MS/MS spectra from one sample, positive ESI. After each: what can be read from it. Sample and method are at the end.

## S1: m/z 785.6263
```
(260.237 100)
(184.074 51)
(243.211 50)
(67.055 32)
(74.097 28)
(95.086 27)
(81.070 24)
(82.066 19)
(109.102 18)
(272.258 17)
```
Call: By mass alone: 109.102 C8H13+, 95.086 C7H11+, 82.066 C5H8N+, 81.070 C6H9+, 74.097 C4H12N+, 67.055 C5H7+. Retention time: 11.6 min.

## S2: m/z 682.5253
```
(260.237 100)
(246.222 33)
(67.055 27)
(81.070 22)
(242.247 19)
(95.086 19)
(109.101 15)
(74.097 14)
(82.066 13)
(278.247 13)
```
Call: Tentative composition C39H72NO8+. (p = 0.80). Retention time: 11.6 min.
Peaks:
m/z 260.237 C18H30N+
m/z 246.222 C17H28N+
m/z 109.101 C8H13+
m/z 95.086 C7H11+
m/z 81.070 C6H9+
m/z 67.055 C5H7+

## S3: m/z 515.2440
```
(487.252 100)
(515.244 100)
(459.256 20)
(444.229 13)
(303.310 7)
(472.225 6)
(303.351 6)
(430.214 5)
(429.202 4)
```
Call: Likely formula C33H30N4O2 ([M+H]+, ion C33H31N4O2+). (p = 0.70). Retention time: 13.4 min.
Peaks:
m/z 515.244 C33H31N4O2+ precursor
m/z 487.252 C32H31N4O+ (CO lost)
m/z 459.256 C31H31N4+ (C2O2 lost)

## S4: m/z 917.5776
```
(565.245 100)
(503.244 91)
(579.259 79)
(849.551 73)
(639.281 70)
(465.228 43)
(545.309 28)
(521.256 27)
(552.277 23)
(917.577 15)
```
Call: Tentative composition C56H77N4O7+. (p = 0.54). Retention time: 12.1 min.
Peaks:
m/z 917.577 C56H77N4O7+ precursor
m/z 565.245 C33H33N4O5+
m/z 552.277 C35H38NO5+
m/z 503.244 C31H35O6+
m/z 465.228 C28H33O6+
Chance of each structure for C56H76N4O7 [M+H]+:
C=Cc1c(C)c2cc3nc(c4c5nc(cc6[nH]c(cc1[nH]2)c(C)c6CC)C(C)=C5C(=O)OC4(OC)C(=O)OC)C(CCC(=O)OCC=C(C)CCCC(C)CCCC(C)CCCC(C)C)C3C: 13%
C=Cc1c2[nH]c(c1C)C=C1N=C(C(=C(O)C(=O)OC)C3=NC(=CC4=NC(=C2)C(C)=C4CC)C(C)=C3C(=O)OC)C(CCC(=O)OCC=C(C)CCCC(C)CCCC(C)CCCC(C)C)C1C: 4%
not listed: 83%

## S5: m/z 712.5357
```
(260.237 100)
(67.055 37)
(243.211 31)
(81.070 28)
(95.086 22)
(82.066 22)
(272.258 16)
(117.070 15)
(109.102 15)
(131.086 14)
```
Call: Tentatively the lipid HexCer 34:3;O3 (C40H73NO9, [M+H]+). (p = 0.82). Retention time: 11.7 min.
Peaks:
m/z 260.237 C18H30N+
m/z 243.211 C18H27+
m/z 131.086 C10H11+
m/z 117.070 C9H9+
m/z 109.102 C8H13+
m/z 95.086 C7H11+
m/z 82.066 C5H8N+
m/z 81.070 C6H9+
m/z 67.055 C5H7+

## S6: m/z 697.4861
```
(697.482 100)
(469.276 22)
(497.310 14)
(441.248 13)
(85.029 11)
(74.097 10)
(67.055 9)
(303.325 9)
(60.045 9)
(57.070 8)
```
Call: By mass alone: 85.029 C4H5O2+, 74.097 C4H12N+, 67.055 C5H7+, 60.045 C2H6NO+, 57.070 C4H9+. Retention time: 12.4 min.

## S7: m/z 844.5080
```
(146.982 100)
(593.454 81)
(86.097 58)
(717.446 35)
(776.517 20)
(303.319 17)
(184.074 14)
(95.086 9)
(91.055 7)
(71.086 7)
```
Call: By mass alone: 95.086 C7H11+, 91.055 C7H7+, 86.097 C5H12N+, 71.086 C5H11+. Retention time: 13.9 min.

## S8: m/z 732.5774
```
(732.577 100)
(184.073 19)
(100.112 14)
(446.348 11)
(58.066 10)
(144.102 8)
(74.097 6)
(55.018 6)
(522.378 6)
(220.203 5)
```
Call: By mass alone: 144.102 C7H14NO2+, 100.112 C6H14N+, 74.097 C4H12N+, 58.066 C3H8N+, 55.018 C3H3O+. Retention time: 11.8 min.

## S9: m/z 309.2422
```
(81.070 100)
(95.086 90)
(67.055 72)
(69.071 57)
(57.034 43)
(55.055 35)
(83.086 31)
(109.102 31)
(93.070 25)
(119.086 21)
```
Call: Tentatively the lipid MG 16:2 (C19H34O4, [M+H-H2O]+). (p = 0.58). Retention time: 11.5 min.
Peaks:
m/z 119.086 C9H11+
m/z 109.102 C8H13+
m/z 95.086 C7H11+
m/z 93.070 C7H9+
m/z 83.086 C6H11+
m/z 81.070 C6H9+
m/z 69.071 C5H9+
m/z 67.055 C5H7+
m/z 57.034 C3H5O+
m/z 55.055 C4H7+

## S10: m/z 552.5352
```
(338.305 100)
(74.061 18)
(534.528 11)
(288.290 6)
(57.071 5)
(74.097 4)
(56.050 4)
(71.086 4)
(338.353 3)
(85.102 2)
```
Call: Likely formula C35H69NO3 ([M+H]+, ion C35H70NO3+). Retention time: 13.4 min.

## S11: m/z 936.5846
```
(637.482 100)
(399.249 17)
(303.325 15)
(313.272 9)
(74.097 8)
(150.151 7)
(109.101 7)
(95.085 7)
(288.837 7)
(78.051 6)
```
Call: By mass alone: 109.101 C8H13+, 95.085 C7H11+, 74.097 C4H12N+. Retention time: 12.5 min.

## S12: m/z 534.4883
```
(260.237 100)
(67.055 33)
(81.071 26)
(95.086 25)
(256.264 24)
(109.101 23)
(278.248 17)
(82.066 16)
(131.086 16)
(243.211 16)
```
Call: Tentatively the lipid Cer 34:3;O2 (C34H63NO3, [M+H]+). (p = 0.61). Retention time: 13.0 min.
Peaks:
m/z 278.248 C18H32NO+
m/z 260.237 C18H30N+
m/z 256.264 C16H34NO+
m/z 131.086 C10H11+
m/z 109.101 C8H13+
m/z 95.086 C7H11+
m/z 82.066 C5H8N+
m/z 81.071 C6H9+
m/z 67.055 C5H7+

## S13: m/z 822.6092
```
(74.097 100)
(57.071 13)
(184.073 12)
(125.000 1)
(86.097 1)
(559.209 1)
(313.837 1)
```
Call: By mass alone: 74.097 C4H12N+, 57.071 C4H9+. Retention time: 11.6 min.

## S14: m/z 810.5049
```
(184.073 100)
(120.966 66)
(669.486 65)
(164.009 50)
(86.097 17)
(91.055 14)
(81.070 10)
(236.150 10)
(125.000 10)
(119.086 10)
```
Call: Tentative composition C45H74NNaO8P+. Class: Glycerophospholipids. (p = 0.82). Retention time: 13.7 min.
Peaks:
m/z 236.150 C10H22NO5+
m/z 164.009 C2H8NNaO4P+
m/z 119.086 C9H11+
m/z 91.055 C7H7+
m/z 86.097 C5H12N+
m/z 81.070 C6H9+

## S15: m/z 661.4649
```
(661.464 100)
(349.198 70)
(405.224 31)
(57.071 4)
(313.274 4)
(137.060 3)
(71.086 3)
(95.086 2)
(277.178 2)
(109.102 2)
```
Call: The ion is C37H66NaO8+. Retention time: 11.9 min.

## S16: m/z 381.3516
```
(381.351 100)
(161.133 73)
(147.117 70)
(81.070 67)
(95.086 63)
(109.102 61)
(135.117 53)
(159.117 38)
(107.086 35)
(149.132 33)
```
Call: Likely formula C28H46O ([M+H-H2O]+, ion C28H45+). Class: Steroids and steroid derivatives. (p = 0.72). Retention time: 13.2 min.
Peaks:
m/z 381.351 C28H45+ precursor
m/z 161.133 C12H17+
m/z 159.117 C12H15+
m/z 149.132 C11H17+
m/z 147.117 C11H15+
m/z 135.117 C10H15+
m/z 109.102 C8H13+
m/z 107.086 C8H11+
m/z 95.086 C7H11+
m/z 81.070 C6H9+
Chance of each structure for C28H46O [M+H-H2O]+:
24-Methylenecholesterol, C=C(CCC(C)C1CCC2C3CC=C4CC(O)CCC4(C)C3CCC12C)C(C)C: 12%
not listed: 88%

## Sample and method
Source given for the study: environmental samples
MS platform: Q Exactive HF
Study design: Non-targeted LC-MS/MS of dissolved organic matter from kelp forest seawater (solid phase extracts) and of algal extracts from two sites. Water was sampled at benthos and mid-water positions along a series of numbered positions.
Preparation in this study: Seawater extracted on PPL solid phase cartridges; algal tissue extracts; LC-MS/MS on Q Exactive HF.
Setting: kelp forest site 1
Material: algal tissue extract
Title: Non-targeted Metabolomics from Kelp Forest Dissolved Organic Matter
